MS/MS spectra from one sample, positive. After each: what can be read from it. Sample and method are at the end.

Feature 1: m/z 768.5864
# ++++ (above 70% of base peak)
184.0726 [C5H15NO4P+]
# ++ (10-30%)
146.9785; 709.5146 [C41H74O7P+ loss of C3H9N]
# + (below 10%)
123.0402; 137.0551; 195.1024 [C11H15O3+]; 197.0783; 223.0927; 237.1044; 255.1219; 563.5448; 710.5091 [C40H73NO7P+ loss of C4H10]; 768.5906 [C44H83NO7P+ precursor]
Best ion formula, uncertain: C44H83NO7P+. Confidence 0.66. Observed at 829 s.

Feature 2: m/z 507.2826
# ++++ (above 70% of base peak)
201.1224 [C9H17N2O3+]
# ++ (10-30%)
86.0919; 120.0801 [C8H10N+]; 229.1203
# + (below 10%)
70.0605; 141.1025 [C7H13N2O+]; 166.0829; 183.0416; 235.1067 [C12H15N2O3+]; 279.1246; 279.1694 [C15H23N2O3+]
Tentatively CC(C)CC(NC(=O)C(NC(=O)C(N)CCC(=O)O)C(C)C)C(=O)NC(Cc1ccccc1)C(=O)O or a related isomer (C25H38N4O7, [M+H]+). Confidence 0.53. Observed at 279 s.

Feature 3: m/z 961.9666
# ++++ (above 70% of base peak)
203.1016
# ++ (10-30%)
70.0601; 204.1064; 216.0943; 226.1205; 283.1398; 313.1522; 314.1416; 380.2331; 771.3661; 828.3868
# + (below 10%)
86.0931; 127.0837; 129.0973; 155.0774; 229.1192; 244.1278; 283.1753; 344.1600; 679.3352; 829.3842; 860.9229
No formula scored well. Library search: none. Observed at 195 s.

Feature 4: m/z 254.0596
# ++++ (above 70% of base peak)
108.0408; 156.0094
# ++ (10-30%)
92.0454; 93.0526; 99.0512; 147.0766; 160.0852 [C9H10N3+ loss of CH2O3S]; 254.0607 [C10H12N3O3S+ precursor]
# + (below 10%)
109.0436; 157.0115; 158.0065; 188.0809 [C10H10N3O+ loss of H2O2S]
C10H12N3O3S+; most likely C10H11N3O3S as [M+H]+. No structure assigned. Likely class: Benzene and substituted derivatives. Confidence 0.99. Observed at 234 s.

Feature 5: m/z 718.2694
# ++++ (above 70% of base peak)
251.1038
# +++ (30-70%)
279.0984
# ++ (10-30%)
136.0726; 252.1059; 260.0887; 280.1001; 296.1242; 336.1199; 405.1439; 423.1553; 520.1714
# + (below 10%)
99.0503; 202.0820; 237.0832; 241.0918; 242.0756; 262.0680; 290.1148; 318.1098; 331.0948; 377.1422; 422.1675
Candidate ion formulas, none certain: C35H44NO15+ (100% of fragment height). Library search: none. Observed at 185 s.

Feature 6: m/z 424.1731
# ++++ (above 70% of base peak)
102.0510; 166.0851 [C9H12NO2+]; 231.1000 [C14H15O3+]
# +++ (30-70%)
84.0396; 120.0773 [C3H10N3O2+]; 167.0824 [C8H11N2O2+]; 195.0758 [C9H11N2O3+]
# ++ (10-30%)
70.0601; 110.0679; 129.0986; 136.0757 [C8H10NO+]; 149.0539 [C4H9N2O4+]; 168.0602 [C3H10N3O5+]; 213.0863 [C9H13N2O4+]; 241.0846 [C15H13O3+]; 277.1182 [C14H17N2O4+]
# + (below 10%)
86.0907; 103.0562; 116.0650; 130.0850 [C6H12NO2+]; 165.0559; 186.0746 [C8H12NO4+]
The ion is C19H26N3O8+. Likely class: Polypeptides. Confidence 1.00. Observed at 185 s.

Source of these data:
Source: Homo sapiens
Acquired on: maXis
Study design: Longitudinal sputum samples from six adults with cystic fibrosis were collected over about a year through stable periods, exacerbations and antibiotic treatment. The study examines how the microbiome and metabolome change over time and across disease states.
Extract: ethyl acetate and methanol
Clinical group: cystic fibrosis
Method: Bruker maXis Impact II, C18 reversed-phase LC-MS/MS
Material: sputum
Title: Longitudinal CF Sputum Samples
Keywords: Cystic Fibrosis
